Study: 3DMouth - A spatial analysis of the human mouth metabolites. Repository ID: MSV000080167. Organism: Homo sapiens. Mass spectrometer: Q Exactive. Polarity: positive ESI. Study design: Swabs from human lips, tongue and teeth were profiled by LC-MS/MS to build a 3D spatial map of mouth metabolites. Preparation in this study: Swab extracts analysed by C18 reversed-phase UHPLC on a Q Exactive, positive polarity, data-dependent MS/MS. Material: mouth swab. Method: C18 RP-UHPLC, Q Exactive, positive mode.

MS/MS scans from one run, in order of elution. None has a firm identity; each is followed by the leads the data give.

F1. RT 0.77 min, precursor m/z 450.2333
strong (>30%): 155.0701 433.2065 [C20H33O10+]
medium (5-30%): 111.0456 [C6H7O2+] 156.0737 173.0807 217.1105 389.1802 [C18H29O9+] 434.2098
weak (<5%): 83.0504 101.0608 127.0770 129.0564 174.0867 199.0983 218.1136 261.1366 345.1608 390.1908 433.1219 433.1497 435.2135
Call: [M+NH4]+ of C20H32O10, probably 1,4,7,14,17,20-hexaoxacyclohexacosane-8,13,21,26-tetrone, O=C1CCCCC(=O)OCCOCCOC(=O)CCCCC(=O)OCCOCCO1. Class: Carboxylic acids and derivatives. Confidence 0.74.
Ranked candidates for C20H32O10 [M+NH4]+: 74% 1,4,7,14,17,20-hexaoxacyclohexacosane-8,13,21,26-tetrone, O=C1CCCCC(=O)OCCOCCOC(=O)CCCCC(=O)OCCOCCO1; 26% other

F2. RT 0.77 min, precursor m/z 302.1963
strong (>30%): 102.0916 [C5H12NO+] 302.1958 [precursor]
medium (5-30%): 81.0712 [C6H9+] 103.0950 123.1170 [C9H15+] 136.0618 [C4H10NO4+]
weak (<5%): 81.0668 84.0822 [C5H10N+] 86.0977 95.0868 101.0607 124.1206 127.0400 128.1082 132.1032 155.0717 177.0660 184.1716 203.0248 221.0360 226.8948 268.8930
Call: [M+H]+ of C15H27NO5; best candidate, uncertain: CC1(C)CC(OC(=O)CCC(=O)O)CC(C)(C)N1CCO. Confidence 0.65.
Ranked candidates for C15H27NO5 [M+H]+: 65% CC1(C)CC(OC(=O)CCC(=O)O)CC(C)(C)N1CCO; 5% CC1(C)CC(O)CC(C)(C)N1CCOC(=O)CCC(=O)O; 4% CCON1C(C)(C)CC(OC(=O)CCC(=O)O)CC1(C)C; 3% CC(O)N1C(C)(C)CC(OC(=O)CCC(=O)O)CC1(C)C; 23% other

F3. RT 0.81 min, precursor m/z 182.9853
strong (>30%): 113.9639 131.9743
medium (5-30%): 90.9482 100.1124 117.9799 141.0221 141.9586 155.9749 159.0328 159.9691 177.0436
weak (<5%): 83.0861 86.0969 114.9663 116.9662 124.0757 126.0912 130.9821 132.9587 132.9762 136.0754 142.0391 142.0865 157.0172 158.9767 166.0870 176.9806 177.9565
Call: Likely inorganic or metal-containing ion. Confidence 0.80.

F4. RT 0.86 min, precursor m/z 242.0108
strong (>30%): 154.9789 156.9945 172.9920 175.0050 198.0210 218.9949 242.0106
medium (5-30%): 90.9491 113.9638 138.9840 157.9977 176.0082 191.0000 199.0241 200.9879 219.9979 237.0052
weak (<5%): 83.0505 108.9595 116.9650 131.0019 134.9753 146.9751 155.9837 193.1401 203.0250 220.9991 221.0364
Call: Reads as iron adduct ion (FeC8H12NO4+). Confidence 0.91.

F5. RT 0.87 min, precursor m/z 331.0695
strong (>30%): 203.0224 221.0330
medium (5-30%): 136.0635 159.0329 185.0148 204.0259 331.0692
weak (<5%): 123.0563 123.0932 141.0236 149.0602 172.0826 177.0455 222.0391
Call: Ranked ion formulas (unconfirmed): C12H16N2O7P+ (score 0.63, explains 94%); C13H16ClN2O6+ (score 0.11, explains 94%); C11H15N4O6S+ (score 0.09, explains 97%). If right, neutral C12H15N2O7P, [M+H]+. If C12H16N2O7P+: assigned ions: 221.0330 C6H10N2O5P+, 203.0224 C6H8N2O4P+.

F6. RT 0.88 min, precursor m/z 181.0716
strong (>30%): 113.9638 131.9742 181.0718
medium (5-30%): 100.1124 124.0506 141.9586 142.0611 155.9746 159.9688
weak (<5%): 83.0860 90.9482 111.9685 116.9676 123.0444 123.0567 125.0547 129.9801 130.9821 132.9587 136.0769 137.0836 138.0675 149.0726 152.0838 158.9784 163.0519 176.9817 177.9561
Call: Ion formula C7H9N4O2+; adduct and structure open. Some main peaks are unassigned, so the spectrum may be mixed.

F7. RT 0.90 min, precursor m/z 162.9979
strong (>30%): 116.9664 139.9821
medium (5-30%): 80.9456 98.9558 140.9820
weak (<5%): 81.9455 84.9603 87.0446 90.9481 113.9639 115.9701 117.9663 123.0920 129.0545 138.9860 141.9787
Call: Likely inorganic or metal-containing ion. Confidence 0.80.

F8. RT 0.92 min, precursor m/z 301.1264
strong (>30%): 102.0916 [C5H12NO+] 301.1259 [precursor]
medium (5-30%): 123.1170 [C9H15+] 136.0634 214.0586 [C9H9N3NaO2+]
weak (<5%): 95.0859 148.0629 155.0715 169.8403 177.0664 178.0733 203.0245 215.0654 221.0359 243.9031 268.8935
Call: C13H18N4NaO3+; most likely C13H18N4O3 as [M+Na]+. No structure assigned. This ion alone may not settle the call. Confidence 0.79.

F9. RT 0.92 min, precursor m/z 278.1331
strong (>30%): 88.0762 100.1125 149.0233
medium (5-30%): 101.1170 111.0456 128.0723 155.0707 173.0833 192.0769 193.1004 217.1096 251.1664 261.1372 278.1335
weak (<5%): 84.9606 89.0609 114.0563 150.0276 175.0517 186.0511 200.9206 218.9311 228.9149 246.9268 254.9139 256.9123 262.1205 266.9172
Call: By mass alone: 100.1125 C6H14N+, 88.0762 C4H10NO+.

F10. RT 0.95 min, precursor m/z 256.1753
strong (>30%): 89.0602 [C4H9O2+ (*CCOCCO)] 133.0859 239.1487 [C10H23O6+]
medium (5-30%): 90.0643 123.1185 [C9H15+] 134.0907 140.0680 151.0882 151.0981 [C6H15O4+ (*OCCOCCOCCO)] 177.1129 [C8H17O4+ (*CCOCCOCCOCCO)] 240.1519
weak (<5%): 84.9610 103.0768 104.1082 107.0714 140.8253 169.1953 169.8976 195.1248 234.9543
Call: [M+NH4]+ of C10H22O6, probably pentaethylene glycol, OCCOCCOCCOCCOCCO. Class: Organooxygen compounds. Confidence 0.89.
Ranked candidates for C10H22O6 [M+NH4]+: 89% pentaethylene glycol, OCCOCCOCCOCCOCCO; 11% other

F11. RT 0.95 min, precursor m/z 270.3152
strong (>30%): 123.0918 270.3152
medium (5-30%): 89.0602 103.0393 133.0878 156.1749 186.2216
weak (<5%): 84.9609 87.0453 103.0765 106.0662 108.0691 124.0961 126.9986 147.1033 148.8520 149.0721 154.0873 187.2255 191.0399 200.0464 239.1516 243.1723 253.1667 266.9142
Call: Tentative composition C18H40N+. This scan alone may not settle the call.

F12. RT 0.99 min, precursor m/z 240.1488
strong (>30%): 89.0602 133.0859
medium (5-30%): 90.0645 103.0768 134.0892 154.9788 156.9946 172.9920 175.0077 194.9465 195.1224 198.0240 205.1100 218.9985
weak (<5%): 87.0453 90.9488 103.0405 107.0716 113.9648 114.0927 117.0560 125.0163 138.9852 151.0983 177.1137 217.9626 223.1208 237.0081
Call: By mass alone: 103.0768 C5H11O2+, 89.0602 C4H9O2+. Possible markers: 89.0602 (polyethylene glycol unit).

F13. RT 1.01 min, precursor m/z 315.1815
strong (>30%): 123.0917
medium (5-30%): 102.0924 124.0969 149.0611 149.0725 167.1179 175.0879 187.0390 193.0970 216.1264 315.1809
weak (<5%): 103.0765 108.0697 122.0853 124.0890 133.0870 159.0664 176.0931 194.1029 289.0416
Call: Tentative composition C16H27O6+. The call may need more than this one scan. Some main peaks are unassigned, so the spectrum may be mixed.

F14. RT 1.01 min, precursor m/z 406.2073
strong (>30%): 155.0699 389.1797 [C18H29O9+]
medium (5-30%): 111.0452 [C6H7O2+] 147.8097 173.0825 193.0952 217.1106 323.1170 330.8480 390.1877
Call: Tentatively 1,4,7,14,17-pentaoxacyclotricosane-8,13,18,23-tetrone, O=C1CCCCC(=O)OCCOC(=O)CCCCC(=O)OCCOCCO1 or a related isomer (C18H28O9, [M+NH4]+). Class: Carboxylic acids and derivatives. Confidence 0.52.
Ranked candidates for C18H28O9 [M+NH4]+: 38% 1,4,7,14,17-pentaoxacyclotricosane-8,13,18,23-tetrone, O=C1CCCCC(=O)OCCOC(=O)CCCCC(=O)OCCOCCO1; 62% other

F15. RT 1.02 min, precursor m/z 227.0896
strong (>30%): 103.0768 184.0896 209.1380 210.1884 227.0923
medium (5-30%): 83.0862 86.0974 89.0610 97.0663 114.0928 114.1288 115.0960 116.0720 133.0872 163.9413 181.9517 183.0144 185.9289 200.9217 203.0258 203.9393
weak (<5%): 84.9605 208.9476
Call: Likely inorganic or metal-containing ion. This scan alone may not settle the call. Confidence 0.78.

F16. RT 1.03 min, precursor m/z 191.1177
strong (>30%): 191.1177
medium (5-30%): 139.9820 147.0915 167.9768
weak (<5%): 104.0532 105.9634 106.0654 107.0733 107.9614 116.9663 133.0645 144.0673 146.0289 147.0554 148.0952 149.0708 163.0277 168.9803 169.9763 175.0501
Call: Tentative composition C11H15N2O+. This scan alone may not settle the call.

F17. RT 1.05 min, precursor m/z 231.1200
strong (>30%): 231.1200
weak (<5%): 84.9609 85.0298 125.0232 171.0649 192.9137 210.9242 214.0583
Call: Tentative composition C9H20NaO5+. This scan alone may not settle the call.

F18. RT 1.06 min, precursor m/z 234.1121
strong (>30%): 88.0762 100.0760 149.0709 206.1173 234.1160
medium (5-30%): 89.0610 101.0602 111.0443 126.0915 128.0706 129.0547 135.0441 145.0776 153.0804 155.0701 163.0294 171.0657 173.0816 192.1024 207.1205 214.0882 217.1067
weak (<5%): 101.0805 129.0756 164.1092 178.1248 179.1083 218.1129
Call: Precursor loses CO to 206.1173. By mass alone: 89.0610 C4H9O2+, 88.0762 C4H10NO+. Ranked ion formulas (unconfirmed): C13H16NO3+ (score 0.50, explains 69%).

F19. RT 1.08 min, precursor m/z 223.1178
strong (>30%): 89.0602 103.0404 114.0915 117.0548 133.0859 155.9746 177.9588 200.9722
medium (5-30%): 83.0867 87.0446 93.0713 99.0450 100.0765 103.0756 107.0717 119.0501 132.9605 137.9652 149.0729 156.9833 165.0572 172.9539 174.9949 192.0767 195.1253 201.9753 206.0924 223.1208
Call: Ion formula C9H19O6+; adduct and structure open.
